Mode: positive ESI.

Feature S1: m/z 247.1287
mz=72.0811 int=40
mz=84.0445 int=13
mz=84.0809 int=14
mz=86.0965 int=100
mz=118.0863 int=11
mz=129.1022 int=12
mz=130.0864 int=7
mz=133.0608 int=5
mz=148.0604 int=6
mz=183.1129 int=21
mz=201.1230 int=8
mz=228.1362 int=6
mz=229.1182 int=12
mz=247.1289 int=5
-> Likely formula C10H18N2O5 ([M+H]+, ion C10H19N2O5+). Confidence 0.98. Retention 0.4 min.
Chance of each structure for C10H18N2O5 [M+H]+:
  Ile-Asp, CCC(C)C(N)C(=O)NC(CC(=O)O)C(=O)O 0.13
  Leu-Asp, CC(C)CC(N)C(=O)NC(CC(=O)O)C(=O)O 0.11
  Asp-Ile, CCC(C)C(NC(=O)C(N)CC(=O)O)C(=O)O 0.07
  something else 0.69
Peak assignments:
  m/z 72.0811 C4H10N+
  m/z 84.0445 C4H6NO+
  m/z 84.0809 C5H10N+
  m/z 86.0965 C5H12N+
  m/z 118.0863 C5H12NO2+
  m/z 129.1022 C6H13N2O+
  m/z 130.0864 C6H12NO2+
  m/z 133.0608 C4H9N2O3+
  m/z 148.0604 C5H10NO4+ (loss of C5H9NO)
  m/z 183.1129 C9H15N2O2+ (loss of CH2O2 + H2O)
  m/z 201.1230 C9H17N2O3+ (loss of CH2O2)
  m/z 229.1182 C10H17N2O4+ (loss of H2O)
  m/z 247.1289 C10H19N2O5+ precursor

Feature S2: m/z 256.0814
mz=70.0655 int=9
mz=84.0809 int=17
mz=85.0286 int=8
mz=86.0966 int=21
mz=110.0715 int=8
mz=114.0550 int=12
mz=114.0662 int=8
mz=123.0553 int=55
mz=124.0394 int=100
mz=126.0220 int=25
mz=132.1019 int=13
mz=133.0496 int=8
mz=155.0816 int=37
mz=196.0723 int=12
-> Ion formula C11H14NO6+; adduct and structure open. A better scan would help confirm this. Retention 0.4 min.

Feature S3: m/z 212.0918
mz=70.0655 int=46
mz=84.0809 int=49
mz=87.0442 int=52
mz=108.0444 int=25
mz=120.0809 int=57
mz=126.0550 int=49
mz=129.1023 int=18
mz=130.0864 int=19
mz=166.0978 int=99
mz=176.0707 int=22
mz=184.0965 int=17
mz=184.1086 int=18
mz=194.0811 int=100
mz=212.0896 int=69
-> Likely formula C10H13NO4 ([M+H]+, ion C10H14NO4+). Confidence 0.75. Retention 0.4 min.
Chance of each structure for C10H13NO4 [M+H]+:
  4-[2-formyl-5-(hydroxymethyl)pyrrol-1-yl]butanoic acid, O=Cc1ccc(CO)n1CCCC(=O)O 0.14
  something else 0.86
Peak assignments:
  m/z 70.0655 C4H8N+
  m/z 84.0809 C5H10N+
  m/z 87.0442 C4H7O2+
  m/z 108.0444 C6H6NO+
  m/z 120.0809 C8H10N+ (loss of C2H4O4)
  m/z 126.0550 C6H8NO2+ (loss of C4H6O2)
  m/z 130.0864 C6H12NO2+ (loss of C4H2O2)
  m/z 176.0707 C10H10NO2+ (loss of 2 H2O)
  m/z 184.0965 C9H14NO3+ (loss of CO)
  m/z 194.0811 C10H12NO3+ (loss of H2O)
  m/z 212.0896 C10H14NO4+ precursor

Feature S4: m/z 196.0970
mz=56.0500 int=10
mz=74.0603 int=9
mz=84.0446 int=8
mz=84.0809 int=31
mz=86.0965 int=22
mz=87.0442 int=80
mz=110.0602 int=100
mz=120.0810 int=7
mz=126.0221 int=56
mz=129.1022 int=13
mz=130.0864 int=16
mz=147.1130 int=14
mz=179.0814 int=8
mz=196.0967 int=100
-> Likely formula C10H13NO3 ([M+H]+, ion C10H14NO3+). Confidence 0.85. Retention 0.4 min.
Peak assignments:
  m/z 56.0500 C3H6N+
  m/z 74.0603 C3H8NO+
  m/z 84.0446 C4H6NO+
  m/z 84.0809 C5H10N+
  m/z 87.0442 C4H7O2+
  m/z 110.0602 C6H8NO+ (loss of C4H6O2)
  m/z 120.0810 C8H10N+ (loss of C2H4O3)
  m/z 130.0864 C6H12NO2+ (loss of C4H2O)
  m/z 196.0967 C10H14NO3+ precursor

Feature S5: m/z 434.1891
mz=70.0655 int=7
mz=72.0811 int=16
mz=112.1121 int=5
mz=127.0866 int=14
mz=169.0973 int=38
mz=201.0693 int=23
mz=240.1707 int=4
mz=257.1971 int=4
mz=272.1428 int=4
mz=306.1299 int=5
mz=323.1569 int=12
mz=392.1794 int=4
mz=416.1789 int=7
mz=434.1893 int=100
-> Likely formula C17H31N5O4S2 ([M+H]+, ion C17H32N5O4S2+). Confidence 0.87. Retention 0.4 min.
Peak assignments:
  m/z 70.0655 C4H8N+
  m/z 72.0811 C4H10N+
  m/z 112.1121 C7H14N+
  m/z 127.0866 C6H11N2O+
  m/z 169.0973 C8H13N2O2+
  m/z 240.1707 C12H22N3O2+
  m/z 257.1971 C12H25N4O2+
  m/z 272.1428 C12H22N3O2S+
  m/z 306.1299 C12H24N3O2S2+
  m/z 323.1569 C12H27N4O2S2+
  m/z 392.1794 C15H30N5O3S2+ (loss of C2H2O)
  m/z 416.1789 C17H30N5O3S2+ (loss of H2O)
  m/z 434.1893 C17H32N5O4S2+ precursor

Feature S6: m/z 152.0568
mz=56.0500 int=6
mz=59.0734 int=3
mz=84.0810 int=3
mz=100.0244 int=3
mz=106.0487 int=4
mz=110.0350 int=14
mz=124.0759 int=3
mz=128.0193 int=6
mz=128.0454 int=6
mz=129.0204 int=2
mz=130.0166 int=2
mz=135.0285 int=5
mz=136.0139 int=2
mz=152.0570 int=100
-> Ion formula C5H6N5O+; adduct and structure open. Retention 0.4 min.

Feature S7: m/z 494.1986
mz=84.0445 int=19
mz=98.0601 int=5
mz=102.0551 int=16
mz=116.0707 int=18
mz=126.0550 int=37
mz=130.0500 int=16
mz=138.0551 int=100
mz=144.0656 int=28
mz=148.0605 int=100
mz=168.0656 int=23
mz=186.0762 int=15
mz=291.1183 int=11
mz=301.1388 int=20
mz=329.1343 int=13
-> [M+H]+ of C19H31N3O12; a weak lead is CC(=O)NC1C(O)OC(CO)C(O)C1OC(C)C(=O)NC(C)C(=O)NC(CCC(=O)O)C(=O)O or something close to it. Confidence 0.59. Retention 0.4 min.
Chance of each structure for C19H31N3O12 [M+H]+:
  CC(=O)NC1C(O)OC(CO)C(O)C1OC(C)C(=O)NC(C)C(=O)NC(CCC(=O)O)C(=O)O 0.59
  something else 0.41
Peak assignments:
  m/z 84.0445 C4H6NO+
  m/z 98.0601 C5H8NO+
  m/z 102.0551 C4H8NO2+
  m/z 116.0707 C5H10NO2+
  m/z 126.0550 C6H8NO2+
  m/z 130.0500 C5H8NO3+
  m/z 138.0551 C7H8NO2+
  m/z 144.0656 C6H10NO3+
  m/z 148.0605 C5H10NO4+
  m/z 168.0656 C8H10NO3+
  m/z 186.0762 C8H12NO4+
  m/z 291.1183 C11H19N2O7+
  m/z 301.1388 C13H21N2O6+
  m/z 329.1343 C14H21N2O7+

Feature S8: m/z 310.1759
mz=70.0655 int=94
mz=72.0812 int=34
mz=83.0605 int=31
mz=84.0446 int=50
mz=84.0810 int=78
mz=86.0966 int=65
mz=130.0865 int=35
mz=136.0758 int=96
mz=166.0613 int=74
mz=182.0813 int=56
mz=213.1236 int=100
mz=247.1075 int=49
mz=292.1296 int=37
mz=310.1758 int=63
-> [M+H]+ of C15H23N3O4; a weak lead is Pro-Pro-Pro, O=C(O)C1CCCN1C(=O)C1CCCN1C(=O)C1CCCN1 or something close to it. Confidence 0.69. Retention 0.4 min.
Chance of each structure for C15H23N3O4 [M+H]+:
  Pro-Pro-Pro, O=C(O)C1CCCN1C(=O)C1CCCN1C(=O)C1CCCN1 0.69
  something else 0.31
Peak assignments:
  m/z 70.0655 C4H8N+
  m/z 72.0812 C4H10N+
  m/z 83.0605 C4H7N2+
  m/z 84.0446 C4H6NO+
  m/z 84.0810 C5H10N+
  m/z 86.0966 C5H12N+
  m/z 130.0865 C6H12NO2+
  m/z 136.0758 C8H10NO+
  m/z 166.0613 C7H8N3O2+
  m/z 182.0813 C9H12NO3+
  m/z 213.1236 C10H17N2O3+ (loss of C5H7NO)
  m/z 247.1075 C13H15N2O3+ (loss of C2H9NO)
  m/z 310.1758 C15H24N3O4+ precursor

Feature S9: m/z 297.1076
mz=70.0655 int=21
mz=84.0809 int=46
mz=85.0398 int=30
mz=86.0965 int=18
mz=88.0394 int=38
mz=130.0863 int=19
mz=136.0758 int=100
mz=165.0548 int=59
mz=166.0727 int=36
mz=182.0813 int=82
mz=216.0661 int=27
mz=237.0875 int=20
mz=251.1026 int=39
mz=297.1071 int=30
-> Likely Aspartyltyrosine, NC(CC(=O)O)C(=O)NC(Cc1ccc(O)cc1)C(=O)O or a close isomer (C13H16N2O6, [M+H]+). Confidence 0.76. Retention 0.4 min.
Chance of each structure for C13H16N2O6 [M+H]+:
  Aspartyltyrosine, NC(CC(=O)O)C(=O)NC(Cc1ccc(O)cc1)C(=O)O 0.76
  NC(CC(=O)NC(Cc1ccc(O)cc1)C(=O)O)C(=O)O 0.03
  something else 0.21
Peak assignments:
  m/z 70.0655 C4H8N+
  m/z 84.0809 C5H10N+
  m/z 85.0398 C3H5N2O+
  m/z 86.0965 C5H12N+
  m/z 88.0394 C3H6NO2+
  m/z 130.0863 C6H12NO2+
  m/z 136.0758 C8H10NO+
  m/z 165.0548 C9H9O3+
  m/z 182.0813 C9H12NO3+
  m/z 216.0661 C12H10NO3+ (loss of CH7NO3)
  m/z 237.0875 C11H13N2O4+ (loss of C2H4O2)
  m/z 251.1026 C12H15N2O4+ (loss of CH2O2)
  m/z 297.1071 C13H17N2O6+ precursor

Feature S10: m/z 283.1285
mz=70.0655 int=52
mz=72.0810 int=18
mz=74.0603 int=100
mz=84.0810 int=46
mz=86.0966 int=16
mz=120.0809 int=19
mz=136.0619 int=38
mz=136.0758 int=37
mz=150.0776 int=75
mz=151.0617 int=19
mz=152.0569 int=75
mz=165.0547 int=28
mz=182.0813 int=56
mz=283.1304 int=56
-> [M+H]+ of C13H18N2O5; a weak lead is Thr-Tyr, CC(O)C(N)C(=O)NC(Cc1ccc(O)cc1)C(=O)O or something close to it. Class: Carboxylic acids and derivatives. A better scan would help confirm this. Confidence 0.53. Retention 0.4 min.
Chance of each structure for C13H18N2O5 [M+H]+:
  Thr-Tyr, CC(O)C(N)C(=O)NC(Cc1ccc(O)cc1)C(=O)O 0.53
  something else 0.47
Peak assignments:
  m/z 70.0655 C4H8N+
  m/z 72.0810 C4H10N+
  m/z 74.0603 C3H8NO+
  m/z 84.0810 C5H10N+
  m/z 86.0966 C5H12N+
  m/z 120.0809 C8H10N+
  m/z 136.0758 C8H10NO+
  m/z 165.0547 C9H9O3+
  m/z 182.0813 C9H12NO3+
  m/z 283.1304 C13H19N2O5+ precursor

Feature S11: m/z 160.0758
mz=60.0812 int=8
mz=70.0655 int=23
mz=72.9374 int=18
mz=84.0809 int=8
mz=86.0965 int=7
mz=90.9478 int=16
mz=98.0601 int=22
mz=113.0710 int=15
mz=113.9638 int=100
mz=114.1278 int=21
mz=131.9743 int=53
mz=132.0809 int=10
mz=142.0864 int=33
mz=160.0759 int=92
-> Ion formula C10H10NO+; adduct and structure open. A better scan would help confirm this. Some main peaks are unassigned, so the spectrum may be mixed. Retention 0.5 min.

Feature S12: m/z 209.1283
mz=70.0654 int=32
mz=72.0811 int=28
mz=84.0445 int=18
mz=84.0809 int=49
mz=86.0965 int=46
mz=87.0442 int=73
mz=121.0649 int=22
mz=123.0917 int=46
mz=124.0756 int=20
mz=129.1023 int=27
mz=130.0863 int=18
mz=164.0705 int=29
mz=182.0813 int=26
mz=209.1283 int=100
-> Best ion formula, uncertain: C11H17N2O2+. Confidence 0.50. Retention 0.5 min.
Peak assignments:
  m/z 70.0654 C4H8N+
  m/z 72.0811 C4H10N+
  m/z 84.0445 C4H6NO+
  m/z 84.0809 C5H10N+
  m/z 86.0965 C5H12N+
  m/z 87.0442 C4H7O2+
  m/z 121.0649 C8H9O+ (loss of C3H8N2O)
  m/z 123.0917 C7H11N2+ (loss of C4H6O2)
  m/z 124.0756 C7H10NO+ (loss of C4H7NO)
  m/z 129.1023 C6H13N2O+ (loss of C5H4O)
  m/z 130.0863 C6H12NO2+ (loss of C5H5N)
  m/z 164.0705 C9H10NO2+ (loss of C2H7N)
  m/z 209.1283 C11H17N2O2+ precursor

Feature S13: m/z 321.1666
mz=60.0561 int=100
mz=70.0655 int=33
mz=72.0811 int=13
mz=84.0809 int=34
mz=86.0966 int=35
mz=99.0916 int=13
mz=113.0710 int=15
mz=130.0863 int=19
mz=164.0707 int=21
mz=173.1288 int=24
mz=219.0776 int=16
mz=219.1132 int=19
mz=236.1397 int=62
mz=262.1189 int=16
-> Small ions: 173.1288 C8H17N2O2+, 130.0863 C6H12NO2+, 113.0710 C5H9N2O+, 99.0916 C5H11N2+, 86.0966 C5H12N+, 84.0809 C5H10N+, 72.0811 C4H10N+, 70.0655 C4H8N+. Commonly read as 86.0966 (leucine or isoleucine immonium), 84.0809 (lysine or pipecolate immonium), 70.0655 (proline immonium), though other structures fit. Tentative formulas, best first: C14H21N6O3+ (100% of fragment height). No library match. Retention 0.5 min.

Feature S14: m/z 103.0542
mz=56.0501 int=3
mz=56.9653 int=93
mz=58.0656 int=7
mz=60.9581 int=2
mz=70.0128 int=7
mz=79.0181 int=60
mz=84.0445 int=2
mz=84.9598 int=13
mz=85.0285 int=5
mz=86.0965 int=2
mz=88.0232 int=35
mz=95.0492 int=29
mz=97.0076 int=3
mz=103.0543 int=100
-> Ion formula C8H7+; adduct and structure open. May be an in-source fragment. Some main peaks are unassigned, so the spectrum may be mixed. Retention 0.5 min.

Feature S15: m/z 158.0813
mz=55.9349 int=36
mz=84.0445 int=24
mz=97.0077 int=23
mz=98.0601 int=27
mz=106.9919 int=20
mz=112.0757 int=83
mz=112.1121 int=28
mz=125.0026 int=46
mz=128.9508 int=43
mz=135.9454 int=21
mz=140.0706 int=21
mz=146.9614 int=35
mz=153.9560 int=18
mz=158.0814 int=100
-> Likely formula C7H11NO3 ([M+H]+, ion C7H12NO3+). Retention 0.5 min.
